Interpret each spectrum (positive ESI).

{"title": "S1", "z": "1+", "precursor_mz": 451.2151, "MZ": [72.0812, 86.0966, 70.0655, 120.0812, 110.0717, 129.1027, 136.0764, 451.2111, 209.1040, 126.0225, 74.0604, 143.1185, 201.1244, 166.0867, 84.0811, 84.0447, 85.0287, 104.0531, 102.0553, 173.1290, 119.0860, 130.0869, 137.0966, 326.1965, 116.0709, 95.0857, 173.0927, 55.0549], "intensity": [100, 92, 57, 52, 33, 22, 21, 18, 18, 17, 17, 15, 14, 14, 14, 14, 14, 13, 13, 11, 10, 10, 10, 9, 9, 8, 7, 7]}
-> By mass alone: 173.1290 C8H17N2O2+, 173.0927 C7H13N2O3+, 143.1185 C7H15N2O+, 137.0966 C9H13O+, 136.0764 C8H10NO+, 130.0869 C6H12NO2+, 129.1027 C6H13N2O+, 120.0812 C8H10N+, 119.0860 C9H11+, 116.0709 C5H10NO2+, 110.0717 C5H8N3+, 102.0553 C4H8NO2+, 95.0857 C7H11+, 86.0966 C5H12N+, 85.0287 C4H5O2+, 84.0811 C5H10N+, 84.0447 C4H6NO+, 74.0604 C3H8NO+, 72.0812 C4H10N+, 70.0655 C4H8N+, 55.0549 C4H7+. No formula scored well. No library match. RT = 2.1 min

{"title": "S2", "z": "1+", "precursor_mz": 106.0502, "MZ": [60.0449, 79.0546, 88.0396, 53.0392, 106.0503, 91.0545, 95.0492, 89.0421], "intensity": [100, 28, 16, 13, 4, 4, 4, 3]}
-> [M+H]+ of C3H7NO3, probably SERINE, NC(CO)C(=O)O. Class: Carboxylic acids and derivatives. RT = 2.2 min.
Peaks:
106.0503 = C3H8NO3+ precursor
88.0396 = C3H6NO2+
60.0449 = C2H6NO+
Chance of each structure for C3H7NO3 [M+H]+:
SERINE, NC(CO)C(=O)O: 83%
not listed: 17%

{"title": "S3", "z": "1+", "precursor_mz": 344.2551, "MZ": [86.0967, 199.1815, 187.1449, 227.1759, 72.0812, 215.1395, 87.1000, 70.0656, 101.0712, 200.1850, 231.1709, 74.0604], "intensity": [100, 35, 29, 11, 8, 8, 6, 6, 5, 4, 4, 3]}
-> [M+H]+ of C17H33N3O4; a weak lead is Leu-Ile-Val, CCC(C)C(NC(=O)C(N)CC(C)C)C(=O)NC(C(=O)O)C(C)C or something close to it. RT = 2.2 min.
Peaks:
231.1709 = C11H23N2O3+
227.1759 = C12H23N2O2+
215.1395 = C10H19N2O3+
199.1815 = C11H23N2O+
187.1449 = C9H19N2O2+
101.0712 = C4H9N2O+
86.0967 = C5H12N+
72.0812 = C4H10N+
70.0656 = C4H8N+
Chance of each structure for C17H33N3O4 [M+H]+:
Leu-Leu-Val, CC(C)CC(N)C(=O)NC(CC(C)C)C(=O)NC(C(=O)O)C(C)C: 5%
Ile-Leu-Val, CCC(C)C(N)C(=O)NC(CC(C)C)C(=O)NC(C(=O)O)C(C)C: 3%
Leu-Ile-Val, CCC(C)C(NC(=O)C(N)CC(C)C)C(=O)NC(C(=O)O)C(C)C: 3%
not listed: 89%

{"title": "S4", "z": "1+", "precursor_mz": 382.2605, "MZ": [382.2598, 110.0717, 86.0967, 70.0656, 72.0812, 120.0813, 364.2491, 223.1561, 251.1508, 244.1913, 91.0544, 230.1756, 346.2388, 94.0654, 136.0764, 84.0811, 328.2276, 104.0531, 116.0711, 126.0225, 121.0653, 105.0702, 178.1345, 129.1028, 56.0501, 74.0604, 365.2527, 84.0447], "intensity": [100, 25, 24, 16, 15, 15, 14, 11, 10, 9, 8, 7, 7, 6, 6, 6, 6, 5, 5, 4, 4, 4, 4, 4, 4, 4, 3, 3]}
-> Tentative composition C21H36NO5+. A better scan would help confirm this. RT = 2.2 min.
Peaks:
382.2598 = C21H36NO5+ precursor
364.2491 = C21H34NO4+
346.2388 = C21H32NO3+
328.2276 = C21H30NO2+
244.1913 = C13H26NO3+
230.1756 = C12H24NO3+
136.0764 = C8H10NO+
121.0653 = C8H9O+
120.0813 = C8H10N+
116.0711 = C5H10NO2+
105.0702 = C8H9+
94.0654 = C6H8N+
91.0544 = C7H7+
86.0967 = C5H12N+
84.0811 = C5H10N+
84.0447 = C4H6NO+
74.0604 = C3H8NO+
72.0812 = C4H10N+
70.0656 = C4H8N+
56.0501 = C3H6N+

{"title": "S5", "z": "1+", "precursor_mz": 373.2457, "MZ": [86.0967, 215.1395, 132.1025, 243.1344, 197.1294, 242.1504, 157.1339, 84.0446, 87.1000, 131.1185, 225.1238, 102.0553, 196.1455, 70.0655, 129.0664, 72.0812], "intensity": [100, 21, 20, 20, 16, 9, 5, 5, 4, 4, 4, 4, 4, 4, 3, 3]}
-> [M+H]+ of C17H32N4O5; a weak lead is Gln-Leu-Ile, CCC(C)C(NC(=O)C(CC(C)C)NC(=O)C(N)CCC(N)=O)C(=O)O or something close to it. Class: Carboxylic acids and derivatives. RT = 2.3 min.
Peaks:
243.1344 = C11H19N2O4+
242.1504 = C11H20N3O3+
225.1238 = C11H17N2O3+
215.1395 = C10H19N2O3+
197.1294 = C10H17N2O2+
196.1455 = C10H18N3O+
157.1339 = C8H17N2O+
132.1025 = C6H14NO2+
131.1185 = C6H15N2O+
102.0553 = C4H8NO2+
86.0967 = C5H12N+
84.0446 = C4H6NO+
70.0655 = C4H8N+

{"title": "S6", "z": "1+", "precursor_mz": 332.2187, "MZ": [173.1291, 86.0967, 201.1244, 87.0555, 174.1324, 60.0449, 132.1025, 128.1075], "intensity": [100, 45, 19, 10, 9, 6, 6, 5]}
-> [M+H]+ of C15H29N3O5; a weak lead is Ser-Ile-Leu, CCC(C)C(NC(=O)C(N)CO)C(=O)NC(CC(C)C)C(=O)O or something close to it. Class: Carboxylic acids and derivatives. RT = 2.3 min.
Peaks:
201.1244 = C9H17N2O3+
173.1291 = C8H17N2O2+
132.1025 = C6H14NO2+
128.1075 = C7H14NO+
87.0555 = C3H7N2O+
86.0967 = C5H12N+
60.0449 = C2H6NO+
Chance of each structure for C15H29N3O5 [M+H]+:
Ser-Ile-Ile, CCC(C)C(NC(=O)C(NC(=O)C(N)CO)C(C)CC)C(=O)O: 16%
Ser-Ile-Leu, CCC(C)C(NC(=O)C(N)CO)C(=O)NC(CC(C)C)C(=O)O: 10%
Ser-Leu-Leu, CC(C)CC(NC(=O)C(CC(C)C)NC(=O)C(N)CO)C(=O)O: 4%
Ser-Leu-Ile, CCC(C)C(NC(=O)C(CC(C)C)NC(=O)C(N)CO)C(=O)O: 4%
not listed: 66%

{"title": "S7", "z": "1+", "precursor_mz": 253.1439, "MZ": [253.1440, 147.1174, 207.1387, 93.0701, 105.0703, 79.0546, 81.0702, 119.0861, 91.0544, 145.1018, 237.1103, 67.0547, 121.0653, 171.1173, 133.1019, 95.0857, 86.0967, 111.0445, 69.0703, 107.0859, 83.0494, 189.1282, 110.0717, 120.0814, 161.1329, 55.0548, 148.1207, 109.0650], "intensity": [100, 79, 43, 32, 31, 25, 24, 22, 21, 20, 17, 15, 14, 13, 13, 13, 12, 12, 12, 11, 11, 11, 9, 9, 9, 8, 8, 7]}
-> Neutral losses: CH2O2 to 207.1387, CH2O2 + H2O to 189.1282, C6H10O4 to 107.0859. By mass alone: 161.1329 C12H17+, 147.1174 C11H15+, 145.1018 C11H13+, 133.1019 C10H13+, 121.0653 C8H9O+, 120.0814 C8H10N+, 119.0861 C9H11+, 111.0445 C6H7O2+, 110.0717 C5H8N3+, 109.0650 C7H9O+, 107.0859 C8H11+, 105.0703 C8H9+, 95.0857 C7H11+, 93.0701 C7H9+, 91.0544 C7H7+, 86.0967 C5H12N+, 83.0494 C5H7O+, 81.0702 C6H9+, 79.0546 C6H7+, 69.0703 C5H9+, 67.0547 C5H7+, 55.0548 C4H7+. No formula scored well. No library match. RT = 2.3 min

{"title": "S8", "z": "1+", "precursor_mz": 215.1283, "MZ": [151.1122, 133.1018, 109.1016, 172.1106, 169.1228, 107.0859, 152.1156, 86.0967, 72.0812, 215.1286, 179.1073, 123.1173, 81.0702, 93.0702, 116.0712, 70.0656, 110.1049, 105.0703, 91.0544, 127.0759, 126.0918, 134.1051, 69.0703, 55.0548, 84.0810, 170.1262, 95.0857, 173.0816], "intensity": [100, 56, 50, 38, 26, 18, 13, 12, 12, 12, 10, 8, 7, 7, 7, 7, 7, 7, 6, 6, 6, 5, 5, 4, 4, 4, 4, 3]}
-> Neutral losses: CH2O2 to 169.1228, CH2O2 + H2O to 151.1122. By mass alone: 169.1228 C10H17O2+, 151.1122 C10H15O+, 127.0759 C7H11O2+, 123.1173 C9H15+, 109.1016 C8H13+, 107.0859 C8H11+, 93.0702 C7H9+, 86.0967 C5H12N+, 81.0702 C6H9+, 72.0812 C4H10N+, 70.0656 C4H8N+. No formula scored well. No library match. RT = 2.3 min

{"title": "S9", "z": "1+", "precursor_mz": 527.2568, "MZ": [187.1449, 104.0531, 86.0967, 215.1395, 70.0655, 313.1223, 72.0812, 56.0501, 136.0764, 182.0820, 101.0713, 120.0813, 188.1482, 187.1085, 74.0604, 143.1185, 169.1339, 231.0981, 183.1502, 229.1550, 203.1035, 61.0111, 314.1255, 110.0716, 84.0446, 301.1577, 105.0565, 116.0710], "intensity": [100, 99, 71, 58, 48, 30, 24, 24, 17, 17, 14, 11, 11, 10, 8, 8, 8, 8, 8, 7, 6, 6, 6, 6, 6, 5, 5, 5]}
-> By mass alone: 169.1339 C9H17N2O+, 143.1185 C7H15N2O+, 136.0764 C8H10NO+, 120.0813 C8H10N+, 110.0716 C5H8N3+, 101.0713 C4H9N2O+, 86.0967 C5H12N+, 84.0446 C4H6NO+, 74.0604 C3H8NO+, 72.0812 C4H10N+, 70.0655 C4H8N+, 56.0501 C3H6N+. No formula scored well. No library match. RT = 2.3 min

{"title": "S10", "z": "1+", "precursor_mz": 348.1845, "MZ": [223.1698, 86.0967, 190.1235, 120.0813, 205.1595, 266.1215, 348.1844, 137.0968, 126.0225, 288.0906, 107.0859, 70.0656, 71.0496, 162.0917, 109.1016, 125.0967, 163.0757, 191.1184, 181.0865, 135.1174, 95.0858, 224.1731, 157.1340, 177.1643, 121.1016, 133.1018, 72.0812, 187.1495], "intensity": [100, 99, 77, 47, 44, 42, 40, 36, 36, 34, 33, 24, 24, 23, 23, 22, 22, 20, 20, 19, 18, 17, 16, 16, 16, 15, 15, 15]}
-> Formula candidates: C16H30NO5S+, score 0.79. The first would be C16H29NO5S as [M+H]+. Under C16H30NO5S+: peaks explained: 266.1215 C14H20NO2S+, 223.1698 C14H23O2+, 205.1595 C14H21O+, 190.1235 C12H16NO+, 187.1495 C14H19+, 181.0865 C10H13O3+, 177.1643 C13H21+, 163.0757 C10H11O2+, 162.0917 C10H12NO+, 137.0968 C9H13O+, 135.1174 C10H15+, 133.1018 C10H13+, 126.0225 C2H8NO3S+, 125.0967 C8H13O+, 121.1016 C9H13+, 120.0813 C8H10N+, 109.1016 C8H13+, 107.0859 C8H11+, 95.0858 C7H11+, 86.0967 C5H12N+, 72.0812 C4H10N+, 71.0496 C4H7O+, 70.0656 C4H8N+. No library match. RT = 2.4 min

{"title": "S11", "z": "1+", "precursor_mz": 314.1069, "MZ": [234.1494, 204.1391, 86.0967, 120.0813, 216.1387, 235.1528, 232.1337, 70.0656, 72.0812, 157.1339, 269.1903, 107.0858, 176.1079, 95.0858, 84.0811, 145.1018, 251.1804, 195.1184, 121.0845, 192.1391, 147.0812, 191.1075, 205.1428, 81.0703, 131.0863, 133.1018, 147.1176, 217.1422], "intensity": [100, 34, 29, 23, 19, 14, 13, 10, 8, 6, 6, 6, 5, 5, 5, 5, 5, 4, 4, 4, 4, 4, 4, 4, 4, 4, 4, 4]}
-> Neutral losses: SO3 to 234.1494. By mass alone: 120.0813 C8H10N+, 107.0858 C8H11+, 95.0858 C7H11+, 86.0967 C5H12N+, 84.0811 C5H10N+, 72.0812 C4H10N+, 70.0656 C4H8N+. Formula candidates: C14H20NO5S+, score 0.23. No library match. RT = 2.5 min

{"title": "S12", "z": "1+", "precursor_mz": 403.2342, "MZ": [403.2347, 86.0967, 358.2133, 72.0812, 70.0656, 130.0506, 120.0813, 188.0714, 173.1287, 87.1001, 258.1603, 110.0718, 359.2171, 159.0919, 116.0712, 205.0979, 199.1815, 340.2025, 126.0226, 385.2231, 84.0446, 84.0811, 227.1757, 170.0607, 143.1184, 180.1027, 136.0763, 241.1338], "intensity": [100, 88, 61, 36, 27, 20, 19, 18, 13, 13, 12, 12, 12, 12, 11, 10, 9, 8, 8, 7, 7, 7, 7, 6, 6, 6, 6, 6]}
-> Neutral losses: CH3NO to 358.2133. Formula candidates: C21H31N4O4+, score 0.65. The first would be C21H30N4O4 as [M+H]+. Under C21H31N4O4+: peaks explained: 385.2231 C21H29N4O3+, 358.2133 C20H28N3O3+, 340.2025 C20H26N3O2+, 258.1603 C15H20N3O+, 241.1338 C15H17N2O+, 227.1757 C12H23N2O2+, 205.0979 C11H13N2O2+, 199.1815 C11H23N2O+, 188.0714 C11H10NO2+, 180.1027 C10H14NO2+, 173.1287 C8H17N2O2+, 170.0607 C11H8NO+, 159.0919 C10H11N2+, 143.1184 C7H15N2O+, 136.0763 C8H10NO+, 130.0506 C5H8NO3+, 120.0813 C8H10N+, 116.0712 C5H10NO2+, 110.0718 C5H8N3+, 86.0967 C5H12N+, 84.0811 C5H10N+, 84.0446 C4H6NO+, 72.0812 C4H10N+, 70.0656 C4H8N+. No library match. RT = 2.6 min

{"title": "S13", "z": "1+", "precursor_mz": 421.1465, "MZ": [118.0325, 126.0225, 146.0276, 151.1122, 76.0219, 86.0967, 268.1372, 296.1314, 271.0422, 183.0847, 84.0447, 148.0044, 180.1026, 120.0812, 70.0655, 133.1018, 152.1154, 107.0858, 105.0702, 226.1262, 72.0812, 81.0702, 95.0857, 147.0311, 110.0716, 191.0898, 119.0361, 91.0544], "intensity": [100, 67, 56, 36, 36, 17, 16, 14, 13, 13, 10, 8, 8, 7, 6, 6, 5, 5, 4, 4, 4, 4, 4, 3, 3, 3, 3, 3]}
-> Tentative composition C16H25N2O11+. The call may need more than this one scan. Some main peaks are unassigned, so the spectrum may be mixed. RT = 2.8 min

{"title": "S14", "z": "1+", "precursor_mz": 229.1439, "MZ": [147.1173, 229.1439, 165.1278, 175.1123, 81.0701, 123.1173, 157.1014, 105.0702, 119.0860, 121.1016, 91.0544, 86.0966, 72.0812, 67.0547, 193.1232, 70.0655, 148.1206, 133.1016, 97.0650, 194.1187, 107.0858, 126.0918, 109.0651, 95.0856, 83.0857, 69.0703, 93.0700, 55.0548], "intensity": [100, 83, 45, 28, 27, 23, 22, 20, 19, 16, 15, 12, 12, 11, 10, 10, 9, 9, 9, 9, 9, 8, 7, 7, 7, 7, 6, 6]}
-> Neutral losses: 3 H2O to 175.1123, CH2O2 + H2O to 165.1278. By mass alone: 165.1278 C11H17O+, 123.1173 C9H15+, 121.1016 C9H13+, 109.0651 C7H9O+, 107.0858 C8H11+, 97.0650 C6H9O+, 95.0856 C7H11+, 93.0700 C7H9+, 86.0966 C5H12N+, 83.0857 C6H11+, 81.0701 C6H9+, 72.0812 C4H10N+, 70.0655 C4H8N+, 69.0703 C5H9+, 67.0547 C5H7+, 55.0548 C4H7+. No formula scored well. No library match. RT = 2.8 min

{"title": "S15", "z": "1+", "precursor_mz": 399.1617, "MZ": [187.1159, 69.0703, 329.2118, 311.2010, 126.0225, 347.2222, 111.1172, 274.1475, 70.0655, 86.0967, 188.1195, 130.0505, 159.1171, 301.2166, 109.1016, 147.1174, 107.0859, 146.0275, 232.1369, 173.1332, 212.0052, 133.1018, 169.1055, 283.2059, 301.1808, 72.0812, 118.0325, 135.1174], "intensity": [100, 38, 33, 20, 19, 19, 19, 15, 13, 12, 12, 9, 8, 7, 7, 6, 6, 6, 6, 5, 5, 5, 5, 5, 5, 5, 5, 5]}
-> By mass alone: 173.1332 C13H17+, 159.1171 C12H15+, 147.1174 C11H15+, 133.1018 C10H13+, 130.0505 C5H8NO3+, 111.1172 C8H15+, 109.1016 C8H13+, 107.0859 C8H11+, 86.0967 C5H12N+, 70.0655 C4H8N+, 69.0703 C5H9+. No formula scored well. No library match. RT = 2.9 min

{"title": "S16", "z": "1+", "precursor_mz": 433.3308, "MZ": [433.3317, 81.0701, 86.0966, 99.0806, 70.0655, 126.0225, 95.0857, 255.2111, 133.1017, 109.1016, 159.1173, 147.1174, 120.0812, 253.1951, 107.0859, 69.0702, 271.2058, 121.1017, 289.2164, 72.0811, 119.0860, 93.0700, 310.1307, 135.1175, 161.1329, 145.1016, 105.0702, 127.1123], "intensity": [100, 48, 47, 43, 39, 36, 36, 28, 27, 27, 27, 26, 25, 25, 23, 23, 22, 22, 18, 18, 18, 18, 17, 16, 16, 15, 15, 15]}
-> By mass alone: 161.1329 C12H17+, 159.1173 C12H15+, 147.1174 C11H15+, 145.1016 C11H13+, 135.1175 C10H15+, 133.1017 C10H13+, 127.1123 C8H15O+, 121.1017 C9H13+, 120.0812 C8H10N+, 119.0860 C9H11+, 109.1016 C8H13+, 107.0859 C8H11+, 105.0702 C8H9+, 99.0806 C6H11O+, 95.0857 C7H11+, 93.0700 C7H9+, 86.0966 C5H12N+, 81.0701 C6H9+, 72.0811 C4H10N+, 70.0655 C4H8N+, 69.0702 C5H9+. No formula scored well. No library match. RT = 2.9 min

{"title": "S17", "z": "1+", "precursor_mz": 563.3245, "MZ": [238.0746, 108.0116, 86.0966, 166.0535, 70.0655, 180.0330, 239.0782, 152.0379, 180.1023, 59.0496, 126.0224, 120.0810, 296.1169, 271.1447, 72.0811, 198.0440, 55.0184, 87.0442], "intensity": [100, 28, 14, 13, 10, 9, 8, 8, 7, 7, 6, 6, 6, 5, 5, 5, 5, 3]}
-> By mass alone: 120.0810 C8H10N+, 86.0966 C5H12N+, 72.0811 C4H10N+, 70.0655 C4H8N+, 59.0496 C3H7O+. No formula scored well. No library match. RT = 2.9 min

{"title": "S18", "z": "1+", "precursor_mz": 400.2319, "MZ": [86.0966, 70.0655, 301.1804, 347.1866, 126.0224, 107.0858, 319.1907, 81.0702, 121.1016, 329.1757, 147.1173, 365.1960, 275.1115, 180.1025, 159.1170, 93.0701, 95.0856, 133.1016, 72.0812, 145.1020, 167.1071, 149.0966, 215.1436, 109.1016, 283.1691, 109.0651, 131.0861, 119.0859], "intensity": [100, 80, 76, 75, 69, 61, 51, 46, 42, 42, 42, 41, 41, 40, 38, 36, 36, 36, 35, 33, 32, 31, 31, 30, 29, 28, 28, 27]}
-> Neutral losses: H2O + NH3 to 365.1960. By mass alone: 159.1170 C12H15+, 149.0966 C10H13O+, 147.1173 C11H15+, 145.1020 C11H13+, 133.1016 C10H13+, 131.0861 C10H11+, 121.1016 C9H13+, 119.0859 C9H11+, 109.1016 C8H13+, 109.0651 C7H9O+, 107.0858 C8H11+, 95.0856 C7H11+, 93.0701 C7H9+, 86.0966 C5H12N+, 81.0702 C6H9+, 72.0812 C4H10N+, 70.0655 C4H8N+. Formula candidates: C20H34NO7+, score 0.21. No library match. RT = 3.0 min

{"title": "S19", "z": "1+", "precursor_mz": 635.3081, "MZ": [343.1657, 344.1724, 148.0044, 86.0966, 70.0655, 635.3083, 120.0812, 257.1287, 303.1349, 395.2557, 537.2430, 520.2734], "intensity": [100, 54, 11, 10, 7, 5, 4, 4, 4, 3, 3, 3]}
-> By mass alone: 86.0966 C5H12N+, 70.0655 C4H8N+. No formula scored well. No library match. RT = 3.0 min

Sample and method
Sample origin: Mus musculus
MS platform: Q-Exactive
Material: feces
Data set: assorted dataset
Repository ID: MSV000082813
